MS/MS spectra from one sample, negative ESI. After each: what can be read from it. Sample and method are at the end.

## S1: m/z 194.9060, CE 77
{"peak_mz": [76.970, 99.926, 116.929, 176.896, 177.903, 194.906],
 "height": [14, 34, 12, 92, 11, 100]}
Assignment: Likely inorganic or metal-containing ion. Retention time: 11.7 min.

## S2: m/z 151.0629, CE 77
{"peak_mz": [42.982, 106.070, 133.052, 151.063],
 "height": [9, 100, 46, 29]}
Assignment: Tentative composition C6H7N4O-. A better scan would help confirm this. Some main peaks are unassigned, so the spectrum may be mixed. Retention time: 11.7 min.

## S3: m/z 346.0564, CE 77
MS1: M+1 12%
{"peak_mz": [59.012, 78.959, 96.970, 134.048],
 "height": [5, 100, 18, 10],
 "ann": ["", "O3P- metaphosphate", "H2O4P- dihydrogen phosphate", "C5H4N5- deprotonated adenine"]}
Assignment: [M-H]- of C10H14N5O7P, probably adenosine 5'-monophosphate, Nc1ncnc2c1ncn2C1OC(COP(=O)(O)O)C(O)C1O. Class: Purine nucleotides. Retention time: 11.7 min.
Ranked candidates for C10H14N5O7P [M-H]-: adenosine 5'-monophosphate, Nc1ncnc2c1ncn2C1OC(COP(=O)(O)O)C(O)C1O (85%); other (15%)

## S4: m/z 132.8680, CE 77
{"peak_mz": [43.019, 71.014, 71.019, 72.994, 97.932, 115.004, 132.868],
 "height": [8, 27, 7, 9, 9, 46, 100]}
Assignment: No confident formula. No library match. The spectrum may be mixed. Retention time: 11.7 min.

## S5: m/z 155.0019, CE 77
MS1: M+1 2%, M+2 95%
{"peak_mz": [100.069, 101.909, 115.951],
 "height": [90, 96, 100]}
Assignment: Tentative composition C3H7O5S-. A better scan would help confirm this. Some main peaks are unassigned, so the spectrum may be mixed. Retention time: 11.7 min.

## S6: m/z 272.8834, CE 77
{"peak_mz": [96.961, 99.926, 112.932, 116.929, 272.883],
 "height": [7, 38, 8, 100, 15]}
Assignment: Likely inorganic or metal-containing ion. Retention time: 11.7 min.

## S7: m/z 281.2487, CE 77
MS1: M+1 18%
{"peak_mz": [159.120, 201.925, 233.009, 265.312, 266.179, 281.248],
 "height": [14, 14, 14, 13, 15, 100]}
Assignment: The ion is C18H33O2-. Retention time: 11.7 min.

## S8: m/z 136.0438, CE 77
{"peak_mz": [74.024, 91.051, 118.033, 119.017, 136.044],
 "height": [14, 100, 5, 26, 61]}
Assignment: Tentative composition C4H10NO2S-. Retention time: 11.7 min.

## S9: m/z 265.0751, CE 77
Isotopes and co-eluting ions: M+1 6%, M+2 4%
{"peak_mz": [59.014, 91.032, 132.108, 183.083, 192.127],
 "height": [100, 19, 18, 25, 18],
 "ann": ["C2H3O2-", "", "", "", ""]}
Assignment: The ion is C10H17O6S-. A better scan would help confirm this. Retention time: 11.7 min.

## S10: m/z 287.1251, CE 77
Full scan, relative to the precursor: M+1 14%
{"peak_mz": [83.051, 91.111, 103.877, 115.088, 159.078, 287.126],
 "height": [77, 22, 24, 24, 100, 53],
 "ann": ["C5H7O-", "", "", "C5H11N2O- (C7H8O5 lost)", "C6H11N2O3- (C6H8O3 lost)", "C12H19N2O6- (precursor)"]}
Assignment: C12H19N2O6-; most likely C12H20N2O6 as [M-H]-. No structure assigned. Retention time: 11.7 min.
Ranked candidates for C12H20N2O6 [M-H]-: CNC(CC(=O)O)CC(=O)NC(CC(C)=O)CC(=O)O (37%); 6-[2-(5-carboxypentanoyl)hydrazinyl]-6-oxohexanoic acid, O=C(O)CCCCC(=O)NNC(=O)CCCCC(=O)O (7%); CCC(NC(=O)CCC(C)C(=O)O)C(=O)NCC(=O)O (3%); other (53%)

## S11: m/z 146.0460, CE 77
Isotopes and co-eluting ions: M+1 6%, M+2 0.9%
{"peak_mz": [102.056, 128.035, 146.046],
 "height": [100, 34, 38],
 "ann": ["C4H8NO2- (CO2 lost)", "C5H6NO3- (H2O lost)", "C5H8NO4- (precursor)"]}
Assignment: [M-H]- of C5H9NO4; a weak lead is glutamic acid, NC(CCC(=O)O)C(=O)O or something close to it. Retention time: 11.7 min.
Ranked candidates for C5H9NO4 [M-H]-: glutamic acid, NC(CCC(=O)O)C(=O)O (48%); threo-beta-Methylaspartic acid, CC(C(=O)O)C(N)C(=O)O (16%); 3-Aminopentanedioic acid, NC(CC(=O)O)CC(=O)O (6%); other (30%)

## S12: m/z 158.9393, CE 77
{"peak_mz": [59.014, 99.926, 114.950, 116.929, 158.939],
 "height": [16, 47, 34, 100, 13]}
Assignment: Likely inorganic or metal-containing ion. Retention time: 11.7 min.

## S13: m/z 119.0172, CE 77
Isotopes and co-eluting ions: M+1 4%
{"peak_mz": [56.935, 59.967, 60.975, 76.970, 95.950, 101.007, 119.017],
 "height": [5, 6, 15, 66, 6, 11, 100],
 "ann": ["", "", "CHOS- (C3H6O lost)", "CHO2S- (C3H6 lost)", "", "C4H5OS- (H2O lost)", "C4H7O2S- (precursor)"]}
Assignment: Tentative composition C4H7O2S-. Class: Sulfonyls. Retention time: 11.7 min.

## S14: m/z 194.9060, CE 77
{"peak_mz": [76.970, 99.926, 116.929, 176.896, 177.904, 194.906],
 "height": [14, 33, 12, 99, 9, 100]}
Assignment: Likely inorganic or metal-containing ion. Retention time: 11.7 min.

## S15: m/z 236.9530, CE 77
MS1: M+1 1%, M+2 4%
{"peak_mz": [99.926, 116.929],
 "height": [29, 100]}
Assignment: Likely metal adduct ion. Retention time: 11.7 min.

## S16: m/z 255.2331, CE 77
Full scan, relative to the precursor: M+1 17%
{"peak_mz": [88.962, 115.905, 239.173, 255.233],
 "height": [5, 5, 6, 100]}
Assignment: The ion is C16H31O2-. Retention time: 11.7 min.

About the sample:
Species: Escherichia coli
Instrument: Thermo Orbitrap Exploris 240
Material: bacterial cell pellet
Strain: clinical isolate
Treatment: untreated growth control
Time: 0 h
Data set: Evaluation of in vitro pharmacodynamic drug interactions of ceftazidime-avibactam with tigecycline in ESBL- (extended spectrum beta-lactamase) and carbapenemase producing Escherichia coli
